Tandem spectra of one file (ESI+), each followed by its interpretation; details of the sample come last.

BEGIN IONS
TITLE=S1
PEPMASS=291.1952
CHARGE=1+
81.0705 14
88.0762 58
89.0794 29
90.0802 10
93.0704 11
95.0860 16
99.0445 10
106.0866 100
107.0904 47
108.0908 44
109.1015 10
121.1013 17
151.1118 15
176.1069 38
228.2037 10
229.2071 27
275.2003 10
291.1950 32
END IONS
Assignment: Composition C18H27O3+; not identified further. This scan alone may not settle the call. Much of the strong signal is not assigned to this ion. Observed at 4.9 min.

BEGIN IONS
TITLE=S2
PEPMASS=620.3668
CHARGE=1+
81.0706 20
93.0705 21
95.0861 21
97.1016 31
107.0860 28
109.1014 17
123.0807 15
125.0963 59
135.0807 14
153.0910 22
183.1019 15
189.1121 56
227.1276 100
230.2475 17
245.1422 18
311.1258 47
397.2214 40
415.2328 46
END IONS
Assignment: Best ion formula, uncertain: C30H54NO12+. Observed at 4.9 min.
Fragment ions: 81.0706 C6H9+; 93.0705 C7H9+; 95.0861 C7H11+; 97.1016 C7H13+; 107.0860 C8H11+; 109.1014 C8H13+; 123.0807 C8H11O+; 125.0963 C8H13O+; 135.0807 C9H11O+; 153.0910 C9H13O2+; 183.1019 C10H15O3+; 189.1121 C9H17O4+; 227.1276 C12H19O4+; 230.2475 C14H32NO+; 245.1422 C15H19NO2+•; 397.2214 C21H33O7+; 415.2328 C21H35O8+

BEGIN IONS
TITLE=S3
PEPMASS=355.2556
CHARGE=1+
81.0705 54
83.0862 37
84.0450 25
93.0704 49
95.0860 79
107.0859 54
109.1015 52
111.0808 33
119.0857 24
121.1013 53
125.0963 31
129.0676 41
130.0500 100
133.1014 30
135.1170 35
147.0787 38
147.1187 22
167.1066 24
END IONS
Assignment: Small ions: 135.1170 C10H15+, 133.1014 C10H13+, 130.0500 C5H8NO3+, 125.0963 C8H13O+, 121.1013 C9H13+, 119.0857 C9H11+, 111.0808 C7H11O+, 109.1015 C8H13+, 107.0859 C8H11+, 95.0860 C7H11+, 93.0704 C7H9+, 84.0450 C4H6NO+, 83.0862 C6H11+, 81.0705 C6H9+. Observed at 4.9 min.

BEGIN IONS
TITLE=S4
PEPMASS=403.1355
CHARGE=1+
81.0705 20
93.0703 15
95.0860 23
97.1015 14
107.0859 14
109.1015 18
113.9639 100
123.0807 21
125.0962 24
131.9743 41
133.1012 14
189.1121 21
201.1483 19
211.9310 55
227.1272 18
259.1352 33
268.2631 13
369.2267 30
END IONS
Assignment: Small ions: 133.1012 C10H13+, 125.0962 C8H13O+, 123.0807 C8H11O+, 109.1015 C8H13+, 107.0859 C8H11+, 97.1015 C7H13+, 95.0860 C7H11+, 93.0703 C7H9+, 81.0705 C6H9+. Observed at 5.0 min.

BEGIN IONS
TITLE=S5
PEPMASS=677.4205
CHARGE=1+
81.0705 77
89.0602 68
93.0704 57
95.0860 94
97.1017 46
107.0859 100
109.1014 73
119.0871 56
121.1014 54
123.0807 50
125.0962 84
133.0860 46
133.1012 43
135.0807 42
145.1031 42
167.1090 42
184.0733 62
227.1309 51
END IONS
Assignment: Small ions: 135.0807 C9H11O+, 133.1012 C10H13+, 133.0860 C6H13O3+, 125.0962 C8H13O+, 123.0807 C8H11O+, 121.1014 C9H13+, 109.1014 C8H13+, 107.0859 C8H11+, 97.1017 C7H13+, 95.0860 C7H11+, 93.0704 C7H9+, 89.0602 C4H9O2+, 81.0705 C6H9+. Observed at 5.0 min.

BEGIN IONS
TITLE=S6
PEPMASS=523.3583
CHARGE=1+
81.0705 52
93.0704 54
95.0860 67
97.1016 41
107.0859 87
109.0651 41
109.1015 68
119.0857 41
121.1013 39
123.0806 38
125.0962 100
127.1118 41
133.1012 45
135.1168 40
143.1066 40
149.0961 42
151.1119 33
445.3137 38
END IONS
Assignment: Losses from the precursor: C6H6 to 445.3137. Small ions: 151.1119 C10H15O+, 135.1168 C10H15+, 133.1012 C10H13+, 127.1118 C8H15O+, 125.0962 C8H13O+, 123.0806 C8H11O+, 121.1013 C9H13+, 119.0857 C9H11+, 109.1015 C8H13+, 109.0651 C7H9O+, 107.0859 C8H11+, 97.1016 C7H13+, 95.0860 C7H11+, 93.0704 C7H9+, 81.0705 C6H9+. Formula candidates: C25H51N2O9+ (96% of fragment height). Observed at 5.0 min.

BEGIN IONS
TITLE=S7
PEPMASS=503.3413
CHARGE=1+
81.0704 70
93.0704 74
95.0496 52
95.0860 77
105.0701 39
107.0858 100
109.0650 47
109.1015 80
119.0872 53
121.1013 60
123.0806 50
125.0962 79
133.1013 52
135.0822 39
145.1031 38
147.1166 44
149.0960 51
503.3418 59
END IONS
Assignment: Small ions: 147.1166 C11H15+, 133.1013 C10H13+, 125.0962 C8H13O+, 123.0806 C8H11O+, 121.1013 C9H13+, 109.1015 C8H13+, 109.0650 C7H9O+, 107.0858 C8H11+, 105.0701 C8H9+, 95.0860 C7H11+, 95.0496 C6H7O+, 93.0704 C7H9+, 81.0704 C6H9+. Observed at 5.0 min.

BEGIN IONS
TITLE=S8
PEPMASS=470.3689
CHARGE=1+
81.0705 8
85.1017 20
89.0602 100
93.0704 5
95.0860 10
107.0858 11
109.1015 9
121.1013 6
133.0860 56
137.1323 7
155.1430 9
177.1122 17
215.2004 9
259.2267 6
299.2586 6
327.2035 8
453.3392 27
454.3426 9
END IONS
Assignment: Tentatively CCCCCCCCCOCCOCCOCCOCCOCCOCCOCCO (C23H48O8, [M+NH4]+). Likely class: Organooxygen compounds. Observed at 5.1 min.
Candidates for C23H48O8 [M+NH4]+, with the chance of each: CCCCCCCCCOCCOCCOCCOCCOCCOCCOCCO 58%; something else 42%
Fragment ions: 81.0705 C6H9+; 85.1017 C6H13+; 89.0602 C4H9O2+; 93.0704 C7H9+; 95.0860 C7H11+; 107.0858 C8H11+; 109.1015 C8H13+; 121.1013 C9H13+; 133.0860 C6H13O3+; 137.1323 C10H17+; 155.1430 C10H19O+; 177.1122 C8H17O4+; 215.2004 C13H27O2+

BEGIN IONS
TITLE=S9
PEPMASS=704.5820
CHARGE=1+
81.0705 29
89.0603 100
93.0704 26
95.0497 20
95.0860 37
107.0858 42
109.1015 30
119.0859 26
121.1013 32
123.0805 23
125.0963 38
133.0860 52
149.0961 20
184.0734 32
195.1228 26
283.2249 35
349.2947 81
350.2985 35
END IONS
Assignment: Small ions: 133.0860 C6H13O3+, 125.0963 C8H13O+, 123.0805 C8H11O+, 121.1013 C9H13+, 119.0859 C9H11+, 109.1015 C8H13+, 107.0858 C8H11+, 95.0860 C7H11+, 95.0497 C6H7O+, 93.0704 C7H9+, 89.0603 C4H9O2+, 81.0705 C6H9+. Observed at 5.1 min.

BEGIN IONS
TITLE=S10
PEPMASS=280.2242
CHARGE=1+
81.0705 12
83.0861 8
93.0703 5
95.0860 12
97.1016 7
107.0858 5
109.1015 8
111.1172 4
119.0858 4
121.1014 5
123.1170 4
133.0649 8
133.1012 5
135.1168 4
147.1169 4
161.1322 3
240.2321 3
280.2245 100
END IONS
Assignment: A weak lead: FA 12:0 amide of isopropanolamine, C15H31NO2, [M+Na]+. Another ion of the same compound would help confirm this. Observed at 5.1 min.
Fragment ions: 81.0705 C6H9+; 83.0861 C6H11+; 93.0703 C7H9+; 95.0860 C7H11+; 97.1016 C7H13+; 107.0858 C8H11+; 109.1015 C8H13+; 111.1172 C8H15+; 119.0858 C9H11+; 121.1014 C9H13+; 123.1170 C9H15+; 133.1012 C10H13+; 135.1168 C10H15+; 147.1169 C11H15+; 161.1322 C12H17+; 240.2321 C15H30NO+; 280.2245 C15H31NNaO2+ precursor

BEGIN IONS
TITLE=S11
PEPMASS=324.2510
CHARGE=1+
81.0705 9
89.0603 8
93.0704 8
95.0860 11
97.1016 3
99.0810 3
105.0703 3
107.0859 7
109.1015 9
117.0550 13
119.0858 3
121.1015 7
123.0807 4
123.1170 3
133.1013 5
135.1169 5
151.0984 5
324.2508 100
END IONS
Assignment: Small ions: 123.1170 C9H15+, 123.0807 C8H11O+, 121.1015 C9H13+, 119.0858 C9H11+, 117.0550 C5H9O3+, 109.1015 C8H13+, 107.0859 C8H11+, 105.0703 C8H9+, 99.0810 C6H11O+, 97.1016 C7H13+, 95.0860 C7H11+, 93.0704 C7H9+, 89.0603 C4H9O2+, 81.0705 C6H9+. Observed at 5.1 min.

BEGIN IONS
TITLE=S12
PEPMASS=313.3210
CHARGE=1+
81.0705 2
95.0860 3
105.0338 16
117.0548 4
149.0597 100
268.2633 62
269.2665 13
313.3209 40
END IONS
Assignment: Best ion formula, uncertain: C19H41N2O+. Observed at 5.1 min.

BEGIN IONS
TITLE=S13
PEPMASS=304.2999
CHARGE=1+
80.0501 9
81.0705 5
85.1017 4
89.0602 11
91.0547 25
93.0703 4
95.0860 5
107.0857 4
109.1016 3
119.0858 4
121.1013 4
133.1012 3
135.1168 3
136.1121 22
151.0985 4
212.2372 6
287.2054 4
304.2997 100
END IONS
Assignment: Best ion formula, uncertain: C21H38N+. Observed at 5.2 min.
Fragment ions: 80.0501 C5H6N+; 81.0705 C6H9+; 85.1017 C6H13+; 91.0547 C7H7+; 93.0703 C7H9+; 95.0860 C7H11+; 107.0857 C8H11+; 109.1016 C8H13+; 119.0858 C9H11+; 121.1013 C9H13+; 133.1012 C10H13+; 135.1168 C10H15+; 136.1121 C9H14N+; 212.2372 C14H30N+; 304.2997 C21H38N+ precursor

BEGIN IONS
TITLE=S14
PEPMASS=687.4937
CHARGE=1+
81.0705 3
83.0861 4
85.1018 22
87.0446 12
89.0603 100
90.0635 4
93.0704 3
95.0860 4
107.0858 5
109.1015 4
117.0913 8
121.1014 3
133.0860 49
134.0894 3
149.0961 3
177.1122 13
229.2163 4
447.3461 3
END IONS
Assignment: Small ions: 133.0860 C6H13O3+, 117.0913 C6H13O2+, 107.0858 C8H11+, 89.0603 C4H9O2+, 87.0446 C4H7O2+, 85.1018 C6H13+. Formula candidates: C38H72O8P+ (93% of fragment height). Observed at 5.2 min.

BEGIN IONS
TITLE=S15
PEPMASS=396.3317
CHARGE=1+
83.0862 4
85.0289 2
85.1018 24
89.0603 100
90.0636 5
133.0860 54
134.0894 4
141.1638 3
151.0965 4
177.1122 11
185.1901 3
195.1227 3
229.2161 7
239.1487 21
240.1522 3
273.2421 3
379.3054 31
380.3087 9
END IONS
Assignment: [M+NH4]+ of C20H42O6; a weak lead is 2-[2-[2-[2-(2-decoxyethoxy)ethoxy]ethoxy]ethoxy]ethanol, CCCCCCCCCCOCCOCCOCCOCCOCCO or something close to it. Likely class: Organooxygen compounds. Observed at 5.3 min.
Candidates for C20H42O6 [M+NH4]+, with the chance of each: 2-[2-[2-[2-(2-decoxyethoxy)ethoxy]ethoxy]ethoxy]ethanol, CCCCCCCCCCOCCOCCOCCOCCOCCO 51%; CCCCC(C)CCCCOCCOCCOCCOCCOCCO 6%; CCCCCCC(C)CCOCCOCCOCCOCCOCCO 5%; CC(C)CCCCCCCOCCOCCOCCOCCOCCO 4%; CCCCCC(C)CCCOCCOCCOCCOCCOCCO 4%; something else 30%
Fragment ions: 85.1018 C6H13+; 89.0603 C4H9O2+; 133.0860 C6H13O3+; 151.0965 C6H15O4+; 177.1122 C8H17O4+; 239.1487 C10H23O6+; 379.3054 C20H43O6+

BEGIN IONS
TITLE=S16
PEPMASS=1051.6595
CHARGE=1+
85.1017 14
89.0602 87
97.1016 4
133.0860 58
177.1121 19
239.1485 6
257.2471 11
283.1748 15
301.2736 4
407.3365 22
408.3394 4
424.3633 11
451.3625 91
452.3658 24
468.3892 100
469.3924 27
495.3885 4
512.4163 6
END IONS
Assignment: Small ions: 133.0860 C6H13O3+, 89.0602 C4H9O2+, 85.1017 C6H13+. Observed at 5.4 min.

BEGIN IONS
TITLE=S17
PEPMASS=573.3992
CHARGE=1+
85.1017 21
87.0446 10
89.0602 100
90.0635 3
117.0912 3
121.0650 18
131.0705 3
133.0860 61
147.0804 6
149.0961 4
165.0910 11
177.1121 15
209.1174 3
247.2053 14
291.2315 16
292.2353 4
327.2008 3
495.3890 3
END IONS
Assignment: [M+H]+ of C31H56O9; a weak lead is CCCCCCCCCc1ccc(OCCOCCOCCOCCOCCOCCOCCOCCO)cc1 or something close to it. Observed at 5.4 min.
Candidates for C31H56O9 [M+H]+, with the chance of each: CCCCCCCCCc1ccc(OCCOCCOCCOCCOCCOCCOCCOCCO)cc1 25%; CCCCCCC(C)(C)c1ccc(OCCOCCOCCOCCOCCOCCOCCOCCO)cc1 6%; CCC(C)CCC(CC)c1ccc(OCCOCCOCCOCCOCCOCCOCCOCCO)cc1 3%; something else 66%
Fragment ions: 85.1017 C6H13+; 87.0446 C4H7O2+; 121.0650 C8H9O+; 147.0804 C10H11O+; 165.0910 C10H13O2+; 247.2053 C17H27O+; 291.2315 C19H31O2+

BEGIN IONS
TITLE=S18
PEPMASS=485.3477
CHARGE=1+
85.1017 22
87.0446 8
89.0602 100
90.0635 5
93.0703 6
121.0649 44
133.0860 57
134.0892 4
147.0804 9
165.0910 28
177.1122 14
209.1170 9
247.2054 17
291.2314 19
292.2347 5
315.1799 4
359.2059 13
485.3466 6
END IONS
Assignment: [M+H]+ of C27H48O7; a weak lead is CCCCCCCCCc1ccc(OCCOCCOCCOCCOCCOCCO)cc1 or something close to it. Observed at 5.4 min.
Candidates for C27H48O7 [M+H]+, with the chance of each: CCCCCCCCCc1ccc(OCCOCCOCCOCCOCCOCCO)cc1 12%; CCCCCCC(C)(C)c1ccc(OCCOCCOCCOCCOCCOCCO)cc1 12%; something else 76%
Fragment ions: 85.1017 C6H13+; 87.0446 C4H7O2+; 93.0703 C7H9+; 121.0649 C8H9O+; 147.0804 C10H11O+; 165.0910 C10H13O2+; 209.1170 C12H17O3+; 247.2054 C17H27O+; 291.2314 C19H31O2+; 315.1799 C16H27O6+; 359.2059 C18H31O7+; 485.3466 C27H49O7+ precursor

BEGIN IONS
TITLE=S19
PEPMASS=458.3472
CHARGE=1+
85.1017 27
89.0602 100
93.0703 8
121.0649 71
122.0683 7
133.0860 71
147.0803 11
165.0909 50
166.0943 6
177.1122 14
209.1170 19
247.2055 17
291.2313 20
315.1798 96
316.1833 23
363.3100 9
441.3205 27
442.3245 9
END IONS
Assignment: [M+NH4]+ of C25H44O6; a weak lead is CCCCCCCCCc1ccc(OCCOCCOCCOCCOCCO)cc1 or something close to it. Likely class: Benzene and substituted derivatives. Observed at 5.5 min.
Candidates for C25H44O6 [M+NH4]+, with the chance of each: CCCCCCC(C)(C)c1ccc(OCCOCCOCCOCCOCCO)cc1 28%; CCCCCCCCCc1ccc(OCCOCCOCCOCCOCCO)cc1 14%; something else 58%
Fragment ions: 85.1017 C6H13+; 93.0703 C7H9+; 121.0649 C8H9O+; 147.0803 C10H11O+; 165.0909 C10H13O2+; 209.1170 C12H17O3+; 247.2055 C17H27O+; 315.1798 C16H27O6+; 363.3100 C20H43O5+; 441.3205 C25H45O6+

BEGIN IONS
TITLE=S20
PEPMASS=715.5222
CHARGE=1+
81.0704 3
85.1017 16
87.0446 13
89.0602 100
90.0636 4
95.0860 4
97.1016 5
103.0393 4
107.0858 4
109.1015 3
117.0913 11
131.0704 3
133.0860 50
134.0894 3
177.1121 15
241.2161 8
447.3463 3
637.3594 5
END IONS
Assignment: Small ions: 133.0860 C6H13O3+, 117.0913 C6H13O2+, 89.0602 C4H9O2+, 87.0446 C4H7O2+, 85.1017 C6H13+. Formula candidates: C36H75O13+ (87% of fragment height). Observed at 5.5 min.

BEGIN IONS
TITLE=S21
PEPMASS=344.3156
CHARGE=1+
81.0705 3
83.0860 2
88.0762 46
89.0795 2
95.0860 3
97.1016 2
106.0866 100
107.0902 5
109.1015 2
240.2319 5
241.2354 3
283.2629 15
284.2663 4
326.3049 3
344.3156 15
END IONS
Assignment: [M+H]+ of C20H41NO3; probably N,N-bis(2-hydroxyethyl)hexadecanamide, CCCCCCCCCCCCCCCC(=O)N(CCO)CCO or a near isomer. Likely class: Fatty Acyls. Observed at 5.6 min.
Candidates for C20H41NO3 [M+H]+, with the chance of each: N,N-bis(2-hydroxyethyl)hexadecanamide, CCCCCCCCCCCCCCCC(=O)N(CCO)CCO 78%; something else 22%
Fragment ions: 88.0762 C4H10NO+; 106.0866 C4H12NO2+; 240.2319 C15H30NO+; 283.2629 C18H35O2+; 344.3156 C20H42NO3+ precursor

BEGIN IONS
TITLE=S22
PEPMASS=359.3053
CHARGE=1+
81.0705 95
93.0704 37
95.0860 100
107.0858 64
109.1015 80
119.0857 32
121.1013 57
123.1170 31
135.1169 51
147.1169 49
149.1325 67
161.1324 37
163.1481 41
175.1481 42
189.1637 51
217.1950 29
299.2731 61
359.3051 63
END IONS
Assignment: Formula candidates: C23H39N2O+ (100% of fragment height). The first would be C23H38N2O as [M+H]+. Under C23H39N2O+: fragments: 299.2731 C22H35+, 217.1950 C16H25+, 189.1637 C14H21+, 175.1481 C13H19+, 163.1481 C12H19+, 161.1324 C12H17+, 149.1325 C11H17+, 147.1169 C11H15+, 135.1169 C10H15+, 123.1170 C9H15+, 121.1013 C9H13+, 119.0857 C9H11+, 109.1015 C8H13+, 107.0858 C8H11+, 95.0860 C7H11+, 93.0704 C7H9+, 81.0705 C6H9+. Observed at 5.6 min.

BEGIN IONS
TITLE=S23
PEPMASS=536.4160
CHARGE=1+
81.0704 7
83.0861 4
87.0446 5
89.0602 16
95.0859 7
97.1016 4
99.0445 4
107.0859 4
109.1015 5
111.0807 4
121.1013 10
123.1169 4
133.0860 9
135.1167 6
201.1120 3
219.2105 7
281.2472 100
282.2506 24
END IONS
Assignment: C28H58NO8+; most likely C28H54O8 as [M+NH4]+. No structure assigned. Observed at 5.7 min.
Candidates for C28H54O8 [M+NH4]+, with the chance of each: CCCCCCC=CCCCCCCCC(=O)OCCOCCOCCOCCOCCOCCO (in silico) 20%; something else 80%
Fragment ions: 81.0704 C6H9+; 83.0861 C6H11+; 87.0446 C4H7O2+; 95.0859 C7H11+; 107.0859 C8H11+; 109.1015 C8H13+; 111.0807 C7H11O+; 121.1013 C9H13+; 135.1167 C10H15+; 219.2105 C16H27+; 281.2472 C18H33O2+

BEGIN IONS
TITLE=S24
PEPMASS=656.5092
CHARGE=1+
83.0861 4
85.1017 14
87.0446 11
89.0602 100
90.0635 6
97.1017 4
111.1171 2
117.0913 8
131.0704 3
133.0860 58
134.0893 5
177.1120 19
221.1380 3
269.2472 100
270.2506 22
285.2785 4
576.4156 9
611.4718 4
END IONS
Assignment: Best ion formula, uncertain: C37H70NO8+. This spectrum alone may not be enough to confirm it. Observed at 5.7 min.
Candidates for C37H66O8 [M+NH4]+, with the chance of each: CCCCCCCCCCCCCCCC(=O)OCC(CO)OC(=O)CC=CCC1C(O)CC(O)C1C=CC(O)CCCCC 6%; CCCCCCCCCCCCCCCC(=O)OC(CO)COC(=O)CC=CCC1C(O)CC(O)C1C=CC(O)CCCCC 5%; something else 89%
Fragment ions: 85.1017 C6H13+; 87.0446 C4H7O2+; 97.1017 C7H13+; 117.0913 C6H13O2+; 269.2472 C17H33O2+

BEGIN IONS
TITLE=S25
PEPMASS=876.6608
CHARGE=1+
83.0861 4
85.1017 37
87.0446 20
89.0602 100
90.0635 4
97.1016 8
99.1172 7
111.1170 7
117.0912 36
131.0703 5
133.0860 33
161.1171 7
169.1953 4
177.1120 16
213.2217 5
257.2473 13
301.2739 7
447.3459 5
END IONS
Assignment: [M+NH4]+ of C44H90O15; a weak lead is CCCCCCCCCCCCCCCCOCCOCCOCCOCCOCCOCCOCCOCCOCCOCCOCCOCCOCCOCCO or something close to it. Observed at 5.8 min.
Candidates for C44H90O15 [M+NH4]+, with the chance of each: CCCCCCCCCCCCCCCCOCCOCCOCCOCCOCCOCCOCCOCCOCCOCCOCCOCCOCCOCCO 43%; something else 57%
Fragment ions: 83.0861 C6H11+; 85.1017 C6H13+; 87.0446 C4H7O2+; 89.0602 C4H9O2+; 97.1016 C7H13+; 99.1172 C7H15+; 111.1170 C8H15+; 117.0912 C6H13O2+; 131.0703 C6H11O3+; 133.0860 C6H13O3+; 161.1171 C8H17O3+; 169.1953 C12H25+; 177.1120 C8H17O4+; 213.2217 C14H29O+; 257.2473 C16H33O2+; 301.2739 C18H37O3+; 447.3459 C28H47O4+

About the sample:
Sample origin: Homo sapiens
Acquired on: Q Exactive
Material: skin swab
Data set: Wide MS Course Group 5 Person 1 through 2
